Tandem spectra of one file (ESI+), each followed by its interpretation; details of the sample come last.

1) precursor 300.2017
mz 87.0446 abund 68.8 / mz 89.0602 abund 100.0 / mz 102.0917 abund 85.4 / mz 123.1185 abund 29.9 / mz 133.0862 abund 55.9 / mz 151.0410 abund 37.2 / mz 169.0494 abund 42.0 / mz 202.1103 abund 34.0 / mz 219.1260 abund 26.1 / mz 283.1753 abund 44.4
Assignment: Tentative composition C12H30NO7+. A better scan would help confirm this. tR 0.7 min.
Peaks:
- 87.0446 C4H7O2+
- 89.0602 C4H9O2+
- 283.1753 C12H27O7+ loss of NH3

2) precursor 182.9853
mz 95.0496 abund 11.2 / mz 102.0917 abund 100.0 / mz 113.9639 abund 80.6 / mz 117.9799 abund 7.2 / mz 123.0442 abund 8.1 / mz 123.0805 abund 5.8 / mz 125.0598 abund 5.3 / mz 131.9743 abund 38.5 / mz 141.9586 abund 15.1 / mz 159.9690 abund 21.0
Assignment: Reads as iron adduct ion (FeC5H7N2O2+). tR 0.7 min.

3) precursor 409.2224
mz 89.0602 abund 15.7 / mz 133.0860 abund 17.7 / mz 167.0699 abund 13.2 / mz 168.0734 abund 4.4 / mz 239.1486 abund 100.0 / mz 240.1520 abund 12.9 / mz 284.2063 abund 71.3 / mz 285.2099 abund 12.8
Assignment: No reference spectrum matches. No formula scored well. Fragments with one fitting formula: 89.0602 C4H9O2+. tR 0.7 min.

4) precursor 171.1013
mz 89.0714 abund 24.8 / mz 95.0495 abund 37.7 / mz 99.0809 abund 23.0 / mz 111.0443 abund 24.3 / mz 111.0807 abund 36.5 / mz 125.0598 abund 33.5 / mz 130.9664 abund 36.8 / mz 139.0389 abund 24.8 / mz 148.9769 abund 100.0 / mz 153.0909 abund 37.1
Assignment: C9H15O3+; most likely C9H14O3 as [M+H]+. No structure assigned. tR 0.7 min.
Ranked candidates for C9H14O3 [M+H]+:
- 4-hydroxybut-2-enyl 2-methylbut-2-enoate, CC=C(C)C(=O)OCC=CCO 0.12
- 3-Hexenyl pyruvate, CCC=CCCOC(=O)C(C)=O 0.03
- not listed 0.85
Peaks:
- 95.0495 C6H7O+ loss of C3H8O2
- 99.0809 C6H11O+ loss of C3H4O2
- 111.0443 C6H7O2+ loss of C3H8O
- 111.0807 C7H11O+ loss of C2H4O2
- 125.0598 C7H9O2+ loss of C2H6O
- 153.0909 C9H13O2+ loss of H2O

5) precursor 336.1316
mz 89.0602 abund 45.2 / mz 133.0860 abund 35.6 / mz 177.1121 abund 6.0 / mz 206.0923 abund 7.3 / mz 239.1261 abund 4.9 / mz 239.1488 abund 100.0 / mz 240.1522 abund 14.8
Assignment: [M+NH4]+ of C10H22O9S; best candidate, uncertain: O=S(=O)(O)OCCOCCOCCOCCOCCO. tR 0.7 min.
Ranked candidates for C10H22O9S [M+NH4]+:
- O=S(=O)(O)OCCOCCOCCOCCOCCO 0.69
- not listed 0.31
Peaks:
- 89.0602 C4H9O2+
- 177.1121 C8H17O4+ loss of C2H9NO5S
- 239.1488 C10H23O6+ loss of H3NO3S

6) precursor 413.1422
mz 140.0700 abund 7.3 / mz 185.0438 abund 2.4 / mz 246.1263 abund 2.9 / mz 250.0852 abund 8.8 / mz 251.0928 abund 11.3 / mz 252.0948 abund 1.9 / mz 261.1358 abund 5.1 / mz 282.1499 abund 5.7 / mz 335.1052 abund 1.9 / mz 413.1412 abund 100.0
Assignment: Ion formula C17H26NaO10+; adduct and structure open. A better scan would help confirm this. tR 0.7 min.

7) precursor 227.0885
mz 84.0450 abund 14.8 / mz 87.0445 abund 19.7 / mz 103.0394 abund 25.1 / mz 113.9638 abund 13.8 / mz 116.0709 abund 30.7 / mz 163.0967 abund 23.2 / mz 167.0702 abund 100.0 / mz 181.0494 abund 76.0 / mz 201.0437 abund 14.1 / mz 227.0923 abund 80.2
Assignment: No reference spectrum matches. No formula scored well. Fragments with one fitting formula: 103.0394 C4H7O3+, 87.0445 C4H7O2+. tR 0.6 min.

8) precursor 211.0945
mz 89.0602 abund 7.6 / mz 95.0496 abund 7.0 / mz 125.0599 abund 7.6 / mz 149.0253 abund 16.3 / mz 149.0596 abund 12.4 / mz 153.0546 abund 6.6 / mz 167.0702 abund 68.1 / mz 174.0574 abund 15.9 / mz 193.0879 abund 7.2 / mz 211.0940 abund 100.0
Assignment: Tentative composition C9H16NaO4+. This ion alone may not settle the call. tR 0.7 min.

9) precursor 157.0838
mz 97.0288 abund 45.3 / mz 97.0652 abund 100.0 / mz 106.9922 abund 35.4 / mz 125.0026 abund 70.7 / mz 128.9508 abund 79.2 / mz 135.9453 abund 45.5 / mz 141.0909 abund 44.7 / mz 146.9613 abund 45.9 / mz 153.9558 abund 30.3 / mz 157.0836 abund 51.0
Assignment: Tentative composition C6H14NaO3+. The call may need more than this one scan. Some main peaks are unassigned, so the spectrum may be mixed. tR 0.7 min.

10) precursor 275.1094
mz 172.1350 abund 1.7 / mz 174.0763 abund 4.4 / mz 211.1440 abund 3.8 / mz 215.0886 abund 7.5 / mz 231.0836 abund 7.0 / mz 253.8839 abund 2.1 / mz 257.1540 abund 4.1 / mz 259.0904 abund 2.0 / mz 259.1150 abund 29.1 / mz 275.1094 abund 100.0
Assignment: Tentative composition C10H20NaO7+. tR 0.7 min.

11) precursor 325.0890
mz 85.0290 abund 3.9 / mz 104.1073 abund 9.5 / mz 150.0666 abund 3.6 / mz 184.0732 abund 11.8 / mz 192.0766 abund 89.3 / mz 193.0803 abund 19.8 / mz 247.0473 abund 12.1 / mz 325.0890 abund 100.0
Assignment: Tentative composition C13H18NaO8+. tR 0.5 min.
Peaks:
- 85.0290 C4H5O2+
- 184.0732 C9H12O4+•
- 325.0890 C13H18NaO8+ precursor

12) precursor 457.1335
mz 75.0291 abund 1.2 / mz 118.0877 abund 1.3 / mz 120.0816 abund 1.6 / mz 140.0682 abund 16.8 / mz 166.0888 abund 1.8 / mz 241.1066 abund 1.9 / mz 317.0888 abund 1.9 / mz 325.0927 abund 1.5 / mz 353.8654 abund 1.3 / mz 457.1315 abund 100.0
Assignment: Tentative composition C18H26NaO12+. This ion alone may not settle the call. tR 0.6 min.

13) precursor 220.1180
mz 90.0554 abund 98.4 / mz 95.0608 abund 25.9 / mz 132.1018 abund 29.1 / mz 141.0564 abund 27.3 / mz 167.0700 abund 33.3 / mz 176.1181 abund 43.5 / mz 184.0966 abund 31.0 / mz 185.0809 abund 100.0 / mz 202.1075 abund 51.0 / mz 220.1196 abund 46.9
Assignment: [M+H]+ of C9H17NO5; best candidate, uncertain: pantothenic acid, CC(C)(CO)C(O)C(=O)NCCC(=O)O. A better scan would help confirm this. tR 0.7 min.
Ranked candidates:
- pantothenic acid, CC(C)(CO)C(O)C(=O)NCCC(=O)O as [M+H]+ 0.53
- 2,10-dioxatricyclo[5.3.1.04,11]undecane-4,5,6-triol, OC1C2CCOC3OCC(O)(C1O)C32 as [M+NH4]+ 0.03
- not listed 0.44
Peaks:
- 90.0554 C3H8NO2+ loss of C6H10O3
- 132.1018 C6H14NO2+ loss of C3H4O3
- 167.0700 C9H11O3+ loss of 2 H2O + NH3
- 184.0966 C9H14NO3+ loss of 2 H2O
- 185.0809 C9H13O4+ loss of H2O + NH3
- 202.1075 C9H16NO4+ loss of H2O
- 220.1196 C9H18NO5+ precursor

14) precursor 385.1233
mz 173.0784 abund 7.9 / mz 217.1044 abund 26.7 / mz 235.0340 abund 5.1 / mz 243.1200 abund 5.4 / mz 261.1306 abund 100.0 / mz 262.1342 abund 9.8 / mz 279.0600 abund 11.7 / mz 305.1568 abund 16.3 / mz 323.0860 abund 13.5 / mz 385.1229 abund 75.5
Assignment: [M+Na]+ of C12H27O10P; best candidate, uncertain: hexaethylene glycol monophosphate, O=P(O)(O)OCCOCCOCCOCCOCCOCCO. Likely class: Organic phosphoric acids and derivatives. tR 0.6 min.
Ranked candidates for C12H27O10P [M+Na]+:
- hexaethylene glycol monophosphate, O=P(O)(O)OCCOCCOCCOCCOCCOCCO 0.64
- not listed 0.36
Peaks:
- 173.0784 C6H14NaO4+
- 217.1044 C8H18NaO5+ loss of C4H9O5P
- 235.0340 C6H13NaO6P+ loss of C6H14O4
- 243.1200 C10H20NaO5+ loss of C2H7O5P
- 261.1306 C10H22NaO6+ loss of C2H5O4P
- 279.0600 C8H17NaO7P+ loss of C4H10O3
- 305.1568 C12H26NaO7+ loss of HPO3
- 323.0860 C10H21NaO8P+ loss of C2H6O2
- 385.1229 C12H27NaO10P+ precursor

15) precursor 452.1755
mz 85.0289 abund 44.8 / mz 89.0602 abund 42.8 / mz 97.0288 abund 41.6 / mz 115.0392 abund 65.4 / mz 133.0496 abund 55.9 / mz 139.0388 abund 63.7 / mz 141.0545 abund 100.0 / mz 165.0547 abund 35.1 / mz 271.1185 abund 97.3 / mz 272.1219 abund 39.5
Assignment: Tentatively COc1cc(OC2OC(COC3OCC(O)(CO)C3O)C(O)C(O)C2O)ccc1O or a related isomer (C18H26O12, [M+NH4]+). tR 0.6 min.
Peaks:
- 85.0289 C4H5O2+
- 89.0602 C4H9O2+
- 97.0288 C5H5O2+
- 115.0392 C5H7O3+
- 133.0496 C5H9O4+
- 139.0388 C7H7O3+
- 141.0545 C7H9O3+
- 165.0547 C9H9O3+
- 271.1185 C13H19O6+ loss of C5H11NO6

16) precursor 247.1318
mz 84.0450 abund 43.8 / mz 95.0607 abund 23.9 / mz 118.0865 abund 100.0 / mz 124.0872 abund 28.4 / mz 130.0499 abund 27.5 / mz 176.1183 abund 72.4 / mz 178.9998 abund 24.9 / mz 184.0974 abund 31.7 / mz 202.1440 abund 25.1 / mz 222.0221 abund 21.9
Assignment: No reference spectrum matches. No formula scored well. Fragments with one fitting formula: 95.0607 C5H7N2+, 84.0450 C4H6NO+. tR 0.5 min.

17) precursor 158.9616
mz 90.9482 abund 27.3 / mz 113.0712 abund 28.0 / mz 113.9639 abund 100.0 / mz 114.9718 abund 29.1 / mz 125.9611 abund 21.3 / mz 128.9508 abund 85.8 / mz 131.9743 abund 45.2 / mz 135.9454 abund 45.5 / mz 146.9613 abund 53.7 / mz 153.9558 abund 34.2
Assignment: Likely inorganic or metal-containing ion. tR 0.6 min.

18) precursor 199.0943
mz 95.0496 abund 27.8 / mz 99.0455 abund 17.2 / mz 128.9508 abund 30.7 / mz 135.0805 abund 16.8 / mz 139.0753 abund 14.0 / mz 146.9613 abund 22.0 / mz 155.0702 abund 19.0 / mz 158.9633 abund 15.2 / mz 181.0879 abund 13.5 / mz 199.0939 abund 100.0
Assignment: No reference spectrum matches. No formula scored well. tR 0.6 min.

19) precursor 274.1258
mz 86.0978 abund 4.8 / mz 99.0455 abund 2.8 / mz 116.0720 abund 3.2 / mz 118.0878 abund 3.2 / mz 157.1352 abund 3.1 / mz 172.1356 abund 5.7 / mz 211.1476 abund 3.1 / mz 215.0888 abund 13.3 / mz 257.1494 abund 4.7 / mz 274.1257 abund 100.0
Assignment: Tentative composition C10H21NNaO6+. This ion alone may not settle the call. tR 0.6 min.

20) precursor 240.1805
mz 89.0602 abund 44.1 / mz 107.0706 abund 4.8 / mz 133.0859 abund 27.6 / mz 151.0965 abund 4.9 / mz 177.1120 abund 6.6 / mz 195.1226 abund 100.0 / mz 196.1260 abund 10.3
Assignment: Likely 3,6,9,12-Tetraoxatetradecan-1-ol, CCOCCOCCOCCOCCO (C10H22O5, [M+NH4]+). Likely class: Organooxygen compounds. tR 0.6 min.
Ranked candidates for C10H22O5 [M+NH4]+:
- 3,6,9,12-Tetraoxatetradecan-1-ol, CCOCCOCCOCCOCCO 0.73
- not listed 0.27
Peaks:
- 89.0602 C4H9O2+ loss of C6H17NO3
- 107.0706 C4H11O3+ (*OCCOCCO)
- 151.0965 C6H15O4+ (*OCCOCCOCCO)
- 177.1120 C8H17O4+ loss of C2H9NO
- 195.1226 C8H19O5+ loss of C2H7N

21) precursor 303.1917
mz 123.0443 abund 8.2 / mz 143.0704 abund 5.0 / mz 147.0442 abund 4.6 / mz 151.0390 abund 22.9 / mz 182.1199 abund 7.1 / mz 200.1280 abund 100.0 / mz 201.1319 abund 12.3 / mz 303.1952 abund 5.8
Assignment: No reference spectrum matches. Candidate ion formulas, none certain: C14H27N2O5+ 0.09. Fragments with one fitting formula: 143.0704 C7H11O3+, 123.0443 C7H7O2+. tR 0.6 min.

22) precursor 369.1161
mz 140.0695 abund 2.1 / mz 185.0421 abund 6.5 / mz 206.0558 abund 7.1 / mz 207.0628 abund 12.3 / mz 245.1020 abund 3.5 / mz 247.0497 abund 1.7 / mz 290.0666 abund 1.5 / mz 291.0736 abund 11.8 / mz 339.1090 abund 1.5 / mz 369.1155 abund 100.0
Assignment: C15H22NaO9+; most likely C15H22O9 as [M+Na]+. No structure assigned. tR 0.7 min.
Peaks:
- 185.0421 C6H10NaO5+ loss of C9H12O4
- 206.0558 C9H11NaO4+•
- 207.0628 C9H12NaO4+ loss of C6H10O5
- 245.1020 C11H17O6+ loss of C4H5NaO3
- 369.1155 C15H22NaO9+ precursor

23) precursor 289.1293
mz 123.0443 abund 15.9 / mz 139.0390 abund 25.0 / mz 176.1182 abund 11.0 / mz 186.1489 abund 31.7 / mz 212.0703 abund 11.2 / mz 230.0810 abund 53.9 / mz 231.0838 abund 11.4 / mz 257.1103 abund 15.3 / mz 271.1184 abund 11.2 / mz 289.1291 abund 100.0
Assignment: C14H17N4O3+; most likely C14H16N4O3 as [M+H]+. No structure assigned. tR 0.6 min.
Peaks:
- 123.0443 C7H7O2+ loss of C7H10N4O
- 139.0390 C7H7O3+ loss of C7H10N4
- 176.1182 C10H14N3+ loss of C4H3NO3
- 212.0703 C13H10NO2+ loss of CH7N3O
- 230.0810 C13H12NO3+ loss of CH5N3
- 271.1184 C14H15N4O2+ loss of H2O
- 289.1291 C14H17N4O3+ precursor

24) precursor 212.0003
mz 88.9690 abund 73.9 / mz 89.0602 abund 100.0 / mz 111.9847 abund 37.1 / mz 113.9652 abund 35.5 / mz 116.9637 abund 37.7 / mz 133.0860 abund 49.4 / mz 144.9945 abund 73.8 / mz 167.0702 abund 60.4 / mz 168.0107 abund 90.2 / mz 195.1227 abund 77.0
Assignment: Reads as iron adduct ion (FeC7H10NO3+). tR 0.6 min.

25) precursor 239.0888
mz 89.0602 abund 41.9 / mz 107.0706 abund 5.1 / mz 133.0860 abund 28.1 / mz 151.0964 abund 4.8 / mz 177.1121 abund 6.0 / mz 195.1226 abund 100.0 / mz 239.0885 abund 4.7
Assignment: Ion formula C10H16NaO5+; adduct and structure open. A better scan would help confirm this. Some main peaks are unassigned, so the spectrum may be mixed. tR 0.6 min.

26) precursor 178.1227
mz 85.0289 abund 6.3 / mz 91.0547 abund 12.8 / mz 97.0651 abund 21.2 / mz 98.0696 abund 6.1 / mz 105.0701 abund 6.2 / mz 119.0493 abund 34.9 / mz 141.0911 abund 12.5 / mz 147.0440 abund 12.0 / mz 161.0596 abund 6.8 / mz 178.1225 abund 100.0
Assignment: Tentative composition C11H16NO+. tR 0.7 min.

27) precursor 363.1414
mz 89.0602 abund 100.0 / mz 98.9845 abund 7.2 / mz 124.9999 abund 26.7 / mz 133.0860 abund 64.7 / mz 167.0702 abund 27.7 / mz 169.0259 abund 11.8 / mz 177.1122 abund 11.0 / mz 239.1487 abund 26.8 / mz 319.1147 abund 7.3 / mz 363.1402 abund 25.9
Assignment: Tentatively hexaethylene glycol monophosphate, O=P(O)(O)OCCOCCOCCOCCOCCOCCO or a related isomer (C12H27O10P, [M+H]+). tR 0.6 min.
Ranked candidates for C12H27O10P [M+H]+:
- hexaethylene glycol monophosphate, O=P(O)(O)OCCOCCOCCOCCOCCOCCO 0.15
- bis[2-[2-(2-hydroxyethoxy)ethoxy]ethyl] hydrogen phosphate, O=P(O)(OCCOCCOCCO)OCCOCCOCCO 0.14
- not listed 0.71
Peaks:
- 89.0602 C4H9O2+
- 98.9845 H4O4P+
- 124.9999 C2H6O4P+
- 167.0702 C9H11O3+ loss of C3H17O7P
- 169.0259 C4H10O5P+ loss of C8H18O5
- 177.1122 C8H17O4+ loss of C4H11O6P
- 239.1487 C10H23O6+ loss of C2H5O4P
- 319.1147 C10H24O9P+ loss of C2H4O
- 363.1402 C12H28O10P+ precursor

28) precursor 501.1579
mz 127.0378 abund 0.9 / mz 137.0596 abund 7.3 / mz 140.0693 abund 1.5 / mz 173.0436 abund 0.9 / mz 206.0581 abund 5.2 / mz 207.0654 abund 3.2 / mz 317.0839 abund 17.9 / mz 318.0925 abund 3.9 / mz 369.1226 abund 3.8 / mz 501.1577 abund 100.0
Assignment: Tentatively COc1cc(OC)c(OC2OC(COC3OCC(O)(CO)C3O)C(O)C(O)C2O)c(OC)c1 or a related isomer (C20H30O13, [M+Na]+). Likely class: Organooxygen compounds. tR 0.7 min.
Peaks:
- 137.0596 C8H9O2+
- 173.0436 C7H9O5+
- 206.0581 C11H10O4+•
- 207.0654 C11H11O4+
- 317.0839 C11H18NaO9+ loss of C9H12O4
- 501.1577 C20H30NaO13+ precursor

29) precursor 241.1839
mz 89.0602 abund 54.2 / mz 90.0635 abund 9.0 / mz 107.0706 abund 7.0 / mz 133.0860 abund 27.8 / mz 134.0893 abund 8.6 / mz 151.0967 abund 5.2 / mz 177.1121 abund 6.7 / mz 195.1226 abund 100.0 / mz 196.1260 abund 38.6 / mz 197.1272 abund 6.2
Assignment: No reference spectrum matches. No formula scored well. tR 0.6 min.

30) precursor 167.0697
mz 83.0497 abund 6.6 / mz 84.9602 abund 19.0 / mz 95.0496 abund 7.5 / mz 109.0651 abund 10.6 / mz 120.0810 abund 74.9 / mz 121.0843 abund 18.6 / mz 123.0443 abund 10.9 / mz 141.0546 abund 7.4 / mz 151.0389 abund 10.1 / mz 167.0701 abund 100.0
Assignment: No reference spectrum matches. No formula scored well. Fragments with one fitting formula: 123.0443 C7H7O2+, 109.0651 C7H9O+, 95.0496 C6H7O+, 83.0497 C5H7O+. tR 0.7 min.

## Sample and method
Source given for the study: drinking fountain
Mass spectrometer: Q Exactive
Preparation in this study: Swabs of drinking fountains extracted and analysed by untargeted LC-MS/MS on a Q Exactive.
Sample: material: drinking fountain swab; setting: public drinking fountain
Data set: Wide MS Course Human Habitat Group 5
